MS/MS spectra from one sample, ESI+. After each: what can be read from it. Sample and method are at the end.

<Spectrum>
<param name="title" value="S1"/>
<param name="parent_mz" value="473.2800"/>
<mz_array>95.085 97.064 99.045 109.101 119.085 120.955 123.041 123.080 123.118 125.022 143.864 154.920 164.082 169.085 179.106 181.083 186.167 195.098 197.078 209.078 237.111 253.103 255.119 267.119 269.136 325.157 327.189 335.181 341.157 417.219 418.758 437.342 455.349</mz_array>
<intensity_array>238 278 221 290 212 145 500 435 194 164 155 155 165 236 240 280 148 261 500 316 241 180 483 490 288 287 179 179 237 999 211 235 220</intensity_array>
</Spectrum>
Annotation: Losses from the precursor: C4H8 to 417.219. By mass alone: 123.080 C8H11O+, 119.085 C9H11+, 109.101 C8H13+, 95.085 C7H11+. Elutes at 9.0 min.

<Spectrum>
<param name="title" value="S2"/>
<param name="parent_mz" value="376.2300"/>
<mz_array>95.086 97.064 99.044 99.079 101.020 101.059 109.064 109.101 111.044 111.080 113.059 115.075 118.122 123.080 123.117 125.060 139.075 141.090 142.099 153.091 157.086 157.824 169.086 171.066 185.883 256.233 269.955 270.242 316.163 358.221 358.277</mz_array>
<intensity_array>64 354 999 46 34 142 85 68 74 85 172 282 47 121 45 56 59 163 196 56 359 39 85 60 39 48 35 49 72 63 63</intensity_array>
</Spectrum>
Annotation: Candidate ion formulas, none certain: C16H35NNaO7+ (86% of fragment height). If right, neutral C16H35NO7, [M+Na]+. Assuming C16H35NNaO7+: fragment formulas: 358.221 C16H33NNaO6+, 169.086 C9H13O3+, 157.086 C8H13O3+, 153.091 C9H13O2+, 141.090 C8H13O2+, 139.075 C8H11O2+, 125.060 C7H9O2+, 123.117 C9H15+, 123.080 C8H11O+, 118.122 C6H16NO+, 115.075 C6H11O2+, 113.059 C6H9O2+, 111.080 C7H11O+, 111.044 C6H7O2+, 109.101 C8H13+, 109.064 C7H9O+, 101.059 C5H9O2+, 99.044 C5H7O2+, 97.064 C6H9O+, 95.086 C7H11+. Elutes at 9.0 min.

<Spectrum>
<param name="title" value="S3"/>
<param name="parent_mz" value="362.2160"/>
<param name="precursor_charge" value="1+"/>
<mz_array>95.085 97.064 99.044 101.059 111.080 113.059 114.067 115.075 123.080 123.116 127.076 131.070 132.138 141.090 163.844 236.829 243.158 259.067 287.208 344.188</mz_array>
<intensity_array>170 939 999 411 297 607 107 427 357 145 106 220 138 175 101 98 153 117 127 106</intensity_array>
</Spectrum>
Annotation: C17H32NO7+; most likely C17H28O7 as [M+NH4]+. No structure assigned. Elutes at 9.1 min.
Fragment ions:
243.158: C13H23O4+
141.090: C8H13O2+
131.070: C6H11O3+
123.116: C9H15+
123.080: C8H11O+
115.075: C6H11O2+
113.059: C6H9O2+
111.080: C7H11O+
101.059: C5H9O2+
99.044: C5H7O2+
97.064: C6H9O+
95.085: C7H11+

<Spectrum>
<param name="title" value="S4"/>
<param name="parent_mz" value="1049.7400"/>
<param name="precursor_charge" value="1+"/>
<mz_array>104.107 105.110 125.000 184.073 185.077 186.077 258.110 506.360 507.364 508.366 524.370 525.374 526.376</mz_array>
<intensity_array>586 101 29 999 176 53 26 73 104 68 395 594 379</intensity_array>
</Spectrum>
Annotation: Best ion formula, uncertain: C52H109N2O14P2+. What was isolated is the M+2 isotope of that ion. Elutes at 9.2 min.

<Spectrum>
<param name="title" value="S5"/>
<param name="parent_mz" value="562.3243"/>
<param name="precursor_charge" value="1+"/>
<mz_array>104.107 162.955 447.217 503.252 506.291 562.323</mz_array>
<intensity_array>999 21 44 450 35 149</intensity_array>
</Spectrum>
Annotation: Tentatively the lipid LPC 18:0 (C26H54NO7P, [M+K]+). Elutes at 9.2 min.
Fragment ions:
562.323: precursor
503.252: C23H45KO7P+ loss of C3H9N
104.107: C5H14NO+

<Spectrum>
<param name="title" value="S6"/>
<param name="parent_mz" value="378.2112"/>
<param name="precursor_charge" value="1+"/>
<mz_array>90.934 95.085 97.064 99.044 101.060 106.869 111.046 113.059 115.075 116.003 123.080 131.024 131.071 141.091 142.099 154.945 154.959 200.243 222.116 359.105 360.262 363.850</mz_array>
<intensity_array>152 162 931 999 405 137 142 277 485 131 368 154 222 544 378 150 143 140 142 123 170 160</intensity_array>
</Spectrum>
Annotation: Best ion formula, uncertain: C17H32NO8+. The call may need more than this one scan. Elutes at 9.2 min.
Fragment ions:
141.091: C8H13O2+
131.071: C6H11O3+
123.080: C8H11O+
115.075: C6H11O2+
113.059: C6H9O2+
101.060: C5H9O2+
99.044: C5H7O2+
97.064: C6H9O+
95.085: C7H11+

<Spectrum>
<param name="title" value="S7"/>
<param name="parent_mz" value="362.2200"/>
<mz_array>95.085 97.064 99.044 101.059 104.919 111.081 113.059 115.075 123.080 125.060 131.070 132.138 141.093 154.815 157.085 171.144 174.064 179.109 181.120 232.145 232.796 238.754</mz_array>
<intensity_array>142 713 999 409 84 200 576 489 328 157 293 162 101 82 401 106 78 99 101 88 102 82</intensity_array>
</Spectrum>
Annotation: By mass alone: 157.085 C8H13O3+, 132.138 C7H18NO+, 131.070 C6H11O3+, 123.080 C8H11O+, 115.075 C6H11O2+, 113.059 C6H9O2+, 111.081 C7H11O+, 99.044 C5H7O2+, 97.064 C6H9O+. Elutes at 9.3 min.

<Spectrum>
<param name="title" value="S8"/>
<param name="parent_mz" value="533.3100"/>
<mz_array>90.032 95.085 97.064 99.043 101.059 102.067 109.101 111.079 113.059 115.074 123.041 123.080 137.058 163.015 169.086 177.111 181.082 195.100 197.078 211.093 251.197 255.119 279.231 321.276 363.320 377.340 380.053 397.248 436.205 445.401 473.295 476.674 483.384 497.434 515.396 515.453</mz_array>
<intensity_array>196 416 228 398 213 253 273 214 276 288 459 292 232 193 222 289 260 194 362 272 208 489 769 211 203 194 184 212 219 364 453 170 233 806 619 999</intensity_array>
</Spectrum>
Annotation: Best ion formula, uncertain: C30H45O8+. A better scan would help confirm this. Elutes at 9.5 min.

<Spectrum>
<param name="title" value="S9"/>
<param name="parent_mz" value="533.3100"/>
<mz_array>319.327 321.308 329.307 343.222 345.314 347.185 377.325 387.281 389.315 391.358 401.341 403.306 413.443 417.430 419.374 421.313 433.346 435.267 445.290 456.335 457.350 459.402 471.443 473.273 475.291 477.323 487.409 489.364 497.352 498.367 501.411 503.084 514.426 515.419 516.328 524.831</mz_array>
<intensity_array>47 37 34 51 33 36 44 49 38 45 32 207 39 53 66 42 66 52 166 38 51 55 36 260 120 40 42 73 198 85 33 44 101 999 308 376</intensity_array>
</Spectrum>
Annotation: Best ion formula, uncertain: C30H45O8+. A better scan would help confirm this. Elutes at 9.5 min.

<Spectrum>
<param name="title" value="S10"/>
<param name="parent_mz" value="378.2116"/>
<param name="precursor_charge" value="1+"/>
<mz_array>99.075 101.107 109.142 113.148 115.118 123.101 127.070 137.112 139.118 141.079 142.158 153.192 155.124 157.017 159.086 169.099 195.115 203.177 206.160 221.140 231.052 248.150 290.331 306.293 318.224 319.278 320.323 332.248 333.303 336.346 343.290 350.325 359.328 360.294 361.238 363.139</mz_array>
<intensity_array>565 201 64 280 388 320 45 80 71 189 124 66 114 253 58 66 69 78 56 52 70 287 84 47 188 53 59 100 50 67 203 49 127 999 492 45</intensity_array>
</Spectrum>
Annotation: By mass alone: 142.158 C9H20N+, 101.107 C5H13N2+. Elutes at 9.5 min.

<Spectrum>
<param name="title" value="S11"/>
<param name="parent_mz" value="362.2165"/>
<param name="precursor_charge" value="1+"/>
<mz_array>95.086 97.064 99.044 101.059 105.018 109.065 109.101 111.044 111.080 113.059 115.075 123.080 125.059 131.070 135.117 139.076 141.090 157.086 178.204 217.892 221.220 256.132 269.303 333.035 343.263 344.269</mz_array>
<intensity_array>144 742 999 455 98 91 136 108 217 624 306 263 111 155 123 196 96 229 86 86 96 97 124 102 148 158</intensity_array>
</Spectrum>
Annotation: C17H32NO7+; most likely C17H28O7 as [M+NH4]+. No structure assigned. Elutes at 9.5 min.
Fragment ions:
157.086: C8H13O3+
141.090: C8H13O2+
139.076: C8H11O2+
135.117: C10H15+
131.070: C6H11O3+
125.059: C7H9O2+
123.080: C8H11O+
115.075: C6H11O2+
113.059: C6H9O2+
111.080: C7H11O+
111.044: C6H7O2+
109.101: C8H13+
109.065: C7H9O+
105.018: C3H5O4+
101.059: C5H9O2+
99.044: C5H7O2+
97.064: C6H9O+
95.086: C7H11+

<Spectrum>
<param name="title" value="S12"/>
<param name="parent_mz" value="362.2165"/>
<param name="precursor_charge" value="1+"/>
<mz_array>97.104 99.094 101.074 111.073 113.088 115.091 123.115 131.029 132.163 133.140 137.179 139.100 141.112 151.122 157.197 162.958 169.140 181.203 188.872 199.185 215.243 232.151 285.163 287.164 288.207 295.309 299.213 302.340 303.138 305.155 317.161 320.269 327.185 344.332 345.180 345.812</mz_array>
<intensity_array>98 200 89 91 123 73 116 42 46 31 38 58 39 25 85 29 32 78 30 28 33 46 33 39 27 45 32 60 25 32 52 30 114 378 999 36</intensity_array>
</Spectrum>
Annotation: The ion is C17H32NO7+. A better scan would help confirm this. Elutes at 9.5 min.

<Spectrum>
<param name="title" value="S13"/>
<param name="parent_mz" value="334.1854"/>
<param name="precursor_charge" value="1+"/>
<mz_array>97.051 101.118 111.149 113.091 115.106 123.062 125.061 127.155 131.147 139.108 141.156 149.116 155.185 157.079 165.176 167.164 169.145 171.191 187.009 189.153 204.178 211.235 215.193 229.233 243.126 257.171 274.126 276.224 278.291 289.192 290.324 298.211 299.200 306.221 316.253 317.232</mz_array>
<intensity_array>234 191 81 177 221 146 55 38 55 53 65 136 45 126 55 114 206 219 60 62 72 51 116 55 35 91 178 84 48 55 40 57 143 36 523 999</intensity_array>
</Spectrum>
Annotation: By mass alone: 149.116 C7H17O3+, 97.051 C3H5N4+. Elutes at 9.5 min.

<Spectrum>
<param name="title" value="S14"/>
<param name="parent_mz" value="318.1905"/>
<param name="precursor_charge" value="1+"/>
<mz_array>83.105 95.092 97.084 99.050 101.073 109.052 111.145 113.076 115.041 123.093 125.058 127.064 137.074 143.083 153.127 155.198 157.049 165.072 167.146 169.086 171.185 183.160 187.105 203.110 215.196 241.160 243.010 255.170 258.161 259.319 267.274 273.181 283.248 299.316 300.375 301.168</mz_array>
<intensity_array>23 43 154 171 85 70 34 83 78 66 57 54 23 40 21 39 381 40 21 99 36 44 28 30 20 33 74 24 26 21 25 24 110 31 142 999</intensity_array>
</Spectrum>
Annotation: Best ion formula, uncertain: C15H28NO6+. A better scan would help confirm this. Elutes at 9.6 min.

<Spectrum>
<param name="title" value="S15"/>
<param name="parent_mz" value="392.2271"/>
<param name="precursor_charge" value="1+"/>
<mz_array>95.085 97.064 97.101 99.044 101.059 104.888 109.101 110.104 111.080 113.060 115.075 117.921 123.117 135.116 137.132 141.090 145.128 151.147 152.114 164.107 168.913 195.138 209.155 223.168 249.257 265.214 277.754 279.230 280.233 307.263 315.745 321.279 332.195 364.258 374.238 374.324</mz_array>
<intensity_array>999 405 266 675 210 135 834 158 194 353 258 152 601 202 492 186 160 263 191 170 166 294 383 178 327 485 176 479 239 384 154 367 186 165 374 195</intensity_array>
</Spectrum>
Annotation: Candidate ion formulas, none certain: C18H34NO8+ (62% of fragment height). If right, neutral C18H30O8, [M+NH4]+. Assuming C18H34NO8+: fragment formulas: 195.138 C12H19O2+, 164.107 C10H14NO+, 151.147 C11H19+, 141.090 C8H13O2+, 137.132 C10H17+, 135.116 C10H15+, 123.117 C9H15+, 115.075 C6H11O2+, 113.060 C6H9O2+, 111.080 C7H11O+, 109.101 C8H13+, 101.059 C5H9O2+, 99.044 C5H7O2+, 97.101 C7H13+, 97.064 C6H9O+, 95.085 C7H11+. Elutes at 9.6 min.

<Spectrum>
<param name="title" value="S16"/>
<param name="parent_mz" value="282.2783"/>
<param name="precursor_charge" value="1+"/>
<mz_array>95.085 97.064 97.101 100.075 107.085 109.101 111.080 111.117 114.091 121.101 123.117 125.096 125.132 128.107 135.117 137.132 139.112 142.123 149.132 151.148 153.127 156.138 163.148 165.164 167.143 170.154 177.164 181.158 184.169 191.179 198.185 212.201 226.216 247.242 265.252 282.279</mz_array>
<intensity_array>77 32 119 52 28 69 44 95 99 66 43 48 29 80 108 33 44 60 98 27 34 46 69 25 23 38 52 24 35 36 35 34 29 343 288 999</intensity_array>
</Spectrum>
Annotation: Tentatively the lipid FA 18:1 amide (C18H35NO, [M+H]+). Elutes at 9.7 min.
Fragment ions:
282.279: precursor
265.252: C18H33O+ loss of NH3
247.242: C18H31+ loss of H2O + NH3
226.216: C14H28NO+ loss of C4H8
212.201: C13H26NO+ loss of C5H10
198.185: C12H24NO+ loss of C6H12
184.169: C11H22NO+ loss of C7H14
181.158: C12H21O+
170.154: C10H20NO+
167.143: C11H19O+
165.164: C12H21+
156.138: C9H18NO+
153.127: C10H17O+
151.148: C11H19+
149.132: C11H17+
142.123: C8H16NO+
139.112: C9H15O+
137.132: C10H17+
135.117: C10H15+
128.107: C7H14NO+
125.132: C9H17+
125.096: C8H13O+
123.117: C9H15+
121.101: C9H13+
114.091: C6H12NO+
111.117: C8H15+
111.080: C7H11O+
109.101: C8H13+
107.085: C8H11+
100.075: C5H10NO+
97.101: C7H13+
97.064: C6H9O+
95.085: C7H11+

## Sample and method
Organism: Homo sapiens
MS platform: LTQ Velos ETD
Preparation in this study: Plasma extracted with MPLEx (chloroform/methanol 2:1); lipids analysed by UPLC CSH column, ESI positive mode, Velos-ETD Orbitrap with HCD/CID fragmentation.
Material: blood plasma
Method: LC-MS/MS lipidomics, positive mode
Study: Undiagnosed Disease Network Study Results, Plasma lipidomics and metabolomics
